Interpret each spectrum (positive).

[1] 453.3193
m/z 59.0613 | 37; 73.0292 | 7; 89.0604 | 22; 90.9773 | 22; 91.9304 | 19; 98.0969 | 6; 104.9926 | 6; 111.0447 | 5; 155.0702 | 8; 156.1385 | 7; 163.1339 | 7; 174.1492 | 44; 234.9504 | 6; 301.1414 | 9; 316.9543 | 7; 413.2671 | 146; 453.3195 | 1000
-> Best ion formula, uncertain: C24H46NaO6+. A better scan would help confirm this. Eluted at 6.6 min.

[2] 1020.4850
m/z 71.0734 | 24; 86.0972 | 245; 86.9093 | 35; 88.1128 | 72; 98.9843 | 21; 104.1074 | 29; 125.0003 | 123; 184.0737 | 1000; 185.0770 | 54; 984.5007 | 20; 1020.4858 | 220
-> Small ions: 88.1128 C5H14N+, 86.0972 C5H12N+. Formula: undetermined. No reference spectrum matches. Eluted at 6.6 min.

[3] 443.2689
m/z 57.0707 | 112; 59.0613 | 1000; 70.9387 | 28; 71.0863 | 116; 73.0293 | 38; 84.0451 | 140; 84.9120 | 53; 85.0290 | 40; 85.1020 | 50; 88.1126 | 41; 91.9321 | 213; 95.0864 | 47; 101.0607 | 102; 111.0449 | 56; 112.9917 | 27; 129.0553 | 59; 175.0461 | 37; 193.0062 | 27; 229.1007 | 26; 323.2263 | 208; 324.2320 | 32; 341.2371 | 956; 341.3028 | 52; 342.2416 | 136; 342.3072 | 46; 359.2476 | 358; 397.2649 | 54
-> Small ions: 85.1020 C6H13+, 84.0451 C4H6NO+, 71.0863 C5H11+, 59.0613 C2H7N2+, 57.0707 C4H9+. Formula candidates: C21H39N4O4S+ (score 0.23, explains 85%). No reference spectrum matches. Eluted at 6.6 min.

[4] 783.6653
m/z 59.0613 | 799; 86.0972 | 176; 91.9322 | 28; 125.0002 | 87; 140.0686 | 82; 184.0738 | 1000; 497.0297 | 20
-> Small ions: 86.0972 C5H12N+, 59.0613 C2H7N2+. Formula: undetermined. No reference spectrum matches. Eluted at 6.6 min.

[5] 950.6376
m/z 86.0972 | 41; 163.1123 | 21; 184.0737 | 148 [C9H12O4+•]; 188.0833 | 30; 203.1071 | 168 [C13H15O2+]; 219.1745 | 29; 259.1696 | 1000 [C17H23O2+]; 260.1729 | 95
-> Best ion formula, uncertain: C56H88NO11+. (p = 0.51). Eluted at 6.7 min.

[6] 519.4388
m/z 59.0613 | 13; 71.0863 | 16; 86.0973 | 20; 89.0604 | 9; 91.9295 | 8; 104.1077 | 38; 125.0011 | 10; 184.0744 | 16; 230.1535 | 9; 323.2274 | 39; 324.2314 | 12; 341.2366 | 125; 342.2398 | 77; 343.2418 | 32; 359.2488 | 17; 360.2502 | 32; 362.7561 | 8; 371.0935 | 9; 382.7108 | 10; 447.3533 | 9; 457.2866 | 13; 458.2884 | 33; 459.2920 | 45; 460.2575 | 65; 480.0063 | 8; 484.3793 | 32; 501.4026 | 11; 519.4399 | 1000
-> Small ions: 104.1077 C5H14NO+, 89.0604 C4H9O2+, 86.0973 C5H12N+, 71.0863 C5H11+, 59.0613 C2H7N2+. Formula: undetermined. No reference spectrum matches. Eluted at 6.7 min.

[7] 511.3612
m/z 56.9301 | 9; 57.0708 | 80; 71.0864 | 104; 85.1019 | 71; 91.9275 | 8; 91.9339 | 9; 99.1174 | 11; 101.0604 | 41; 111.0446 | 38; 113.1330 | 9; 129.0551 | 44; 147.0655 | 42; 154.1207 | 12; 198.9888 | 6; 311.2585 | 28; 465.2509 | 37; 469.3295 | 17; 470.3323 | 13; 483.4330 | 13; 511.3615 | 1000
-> Small ions: 113.1330 C8H17+, 99.1174 C7H15+, 85.1019 C6H13+, 71.0864 C5H11+, 57.0708 C4H9+. Formula candidates: C29H51O7+ (score 0.22, explains 69%); C27H52NaO7+ (score 0.20, explains 69%). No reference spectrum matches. Eluted at 6.7 min.

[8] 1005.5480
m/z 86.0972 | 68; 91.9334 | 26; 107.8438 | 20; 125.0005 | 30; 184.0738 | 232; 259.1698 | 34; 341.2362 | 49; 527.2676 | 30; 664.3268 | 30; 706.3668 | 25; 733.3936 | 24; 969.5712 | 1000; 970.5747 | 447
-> Losses from the precursor: HCl to 969.5712. Small ions: 86.0972 C5H12N+. Formula: undetermined. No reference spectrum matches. Eluted at 6.7 min.

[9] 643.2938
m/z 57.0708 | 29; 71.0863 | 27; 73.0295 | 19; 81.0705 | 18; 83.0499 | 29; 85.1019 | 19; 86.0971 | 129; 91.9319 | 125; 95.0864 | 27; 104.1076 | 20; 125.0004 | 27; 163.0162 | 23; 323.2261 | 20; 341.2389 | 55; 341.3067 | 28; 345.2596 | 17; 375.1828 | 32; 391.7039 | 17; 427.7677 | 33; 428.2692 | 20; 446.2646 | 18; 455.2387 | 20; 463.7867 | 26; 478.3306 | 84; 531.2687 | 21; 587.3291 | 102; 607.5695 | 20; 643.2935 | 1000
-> Small ions: 104.1076 C5H14NO+, 95.0864 C7H11+, 86.0971 C5H12N+, 85.1019 C6H13+, 81.0705 C6H9+, 73.0295 C3H5O2+, 71.0863 C5H11+, 57.0708 C4H9+. Formula: undetermined. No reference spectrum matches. Eluted at 6.7 min.

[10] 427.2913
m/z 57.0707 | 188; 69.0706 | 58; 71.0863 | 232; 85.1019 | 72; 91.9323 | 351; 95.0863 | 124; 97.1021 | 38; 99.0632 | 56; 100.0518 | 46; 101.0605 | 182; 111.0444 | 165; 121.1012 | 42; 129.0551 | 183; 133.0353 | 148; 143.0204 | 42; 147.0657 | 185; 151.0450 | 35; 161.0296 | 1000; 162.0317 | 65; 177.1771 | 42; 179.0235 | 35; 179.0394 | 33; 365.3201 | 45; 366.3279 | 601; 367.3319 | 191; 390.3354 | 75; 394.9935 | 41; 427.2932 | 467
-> Small ions: 95.0863 C7H11+, 85.1019 C6H13+, 71.0863 C5H11+, 69.0706 C5H9+, 57.0707 C4H9+. Formula: undetermined. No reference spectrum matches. Eluted at 6.7 min.

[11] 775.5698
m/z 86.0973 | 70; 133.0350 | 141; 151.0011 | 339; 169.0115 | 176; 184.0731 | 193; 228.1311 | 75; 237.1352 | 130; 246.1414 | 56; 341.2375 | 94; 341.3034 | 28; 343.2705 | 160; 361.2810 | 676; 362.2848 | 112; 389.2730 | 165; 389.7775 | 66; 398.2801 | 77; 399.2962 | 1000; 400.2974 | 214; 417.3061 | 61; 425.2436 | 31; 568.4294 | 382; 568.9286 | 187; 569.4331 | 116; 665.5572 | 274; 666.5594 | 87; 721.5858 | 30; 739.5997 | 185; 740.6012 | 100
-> Losses from the precursor: HCl to 739.5997. Small ions: 86.0973 C5H12N+. Formula: undetermined. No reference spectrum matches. Eluted at 6.7 min.

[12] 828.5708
m/z 67.0551 | 50 [C5H7+]; 71.0738 | 55; 71.0863 | 23; 81.0706 | 53 [C6H9+]; 86.0971 | 450 [C5H12N+]; 91.9323 | 119; 95.0862 | 61 [C7H11+]; 109.1018 | 26; 146.9819 | 237 [C2H5NaO4P+]; 184.0732 | 129; 329.2435 | 82; 330.2461 | 66 [C21H32NO2+]; 341.2374 | 53; 513.2571 | 22; 645.5073 | 1000; 646.5103 | 294; 769.4982 | 218 [C40H75NaO10P+ (C3H9N lost)]; 770.5007 | 71; 828.5770 | 579 [C43H84NNaO10P+ precursor]
-> Tentatively the lipid PC 35:1;O2 (C43H84NO10P, [M+Na]+). (p = 0.57). Eluted at 6.8 min.

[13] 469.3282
m/z 57.0707 | 198 [C4H9+]; 61.0101 | 26; 69.0705 | 36 [C5H9+]; 71.0864 | 219 [C5H11+]; 81.0707 | 28 [C6H9+]; 83.0861 | 41 [C6H11+]; 85.1020 | 200 [C6H13+]; 86.0974 | 38; 87.0445 | 32 [C4H7O2+]; 91.9273 | 29; 91.9325 | 53; 99.1173 | 45 [C7H15+]; 101.0603 | 140 [C5H9O2+]; 109.0651 | 48 [C7H9O+]; 111.0446 | 68 [C6H7O2+]; 129.0550 | 125 [C6H9O3+]; 133.0350 | 34; 147.0655 | 74 [C6H11O4+]; 161.0301 | 545; 162.0312 | 177; 163.0273 | 42; 323.3123 | 30; 329.1749 | 50 [C18H26NaO4+]; 396.7443 | 35; 427.2906 | 141; 428.2925 | 186 [C25H41NaO4+•]; 451.3588 | 35; 469.3299 | 1000 [C28H46NaO4+ precursor]
-> Best ion formula, uncertain: C28H46NaO4+. This ion alone may not settle the call. (p = 0.68). Eluted at 6.8 min.

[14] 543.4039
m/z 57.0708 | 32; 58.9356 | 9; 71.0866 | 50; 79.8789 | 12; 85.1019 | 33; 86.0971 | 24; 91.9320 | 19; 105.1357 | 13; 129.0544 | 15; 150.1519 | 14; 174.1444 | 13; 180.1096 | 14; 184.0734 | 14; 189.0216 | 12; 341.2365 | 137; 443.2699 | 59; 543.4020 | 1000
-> Small ions: 86.0971 C5H12N+, 85.1019 C6H13+, 71.0866 C5H11+, 57.0708 C4H9+. Formula: undetermined. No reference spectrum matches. Eluted at 6.8 min.

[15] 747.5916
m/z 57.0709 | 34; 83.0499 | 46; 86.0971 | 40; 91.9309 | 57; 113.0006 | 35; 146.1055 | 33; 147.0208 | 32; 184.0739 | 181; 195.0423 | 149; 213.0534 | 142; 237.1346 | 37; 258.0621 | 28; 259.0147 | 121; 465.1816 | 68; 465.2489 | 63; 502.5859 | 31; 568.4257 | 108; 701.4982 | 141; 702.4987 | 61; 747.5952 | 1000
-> Small ions: 86.0971 C5H12N+, 57.0709 C4H9+. Formula: undetermined. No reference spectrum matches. Eluted at 6.8 min.

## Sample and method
Organism: Homo sapiens
Mass spectrometer: Q-Exactive
Preparation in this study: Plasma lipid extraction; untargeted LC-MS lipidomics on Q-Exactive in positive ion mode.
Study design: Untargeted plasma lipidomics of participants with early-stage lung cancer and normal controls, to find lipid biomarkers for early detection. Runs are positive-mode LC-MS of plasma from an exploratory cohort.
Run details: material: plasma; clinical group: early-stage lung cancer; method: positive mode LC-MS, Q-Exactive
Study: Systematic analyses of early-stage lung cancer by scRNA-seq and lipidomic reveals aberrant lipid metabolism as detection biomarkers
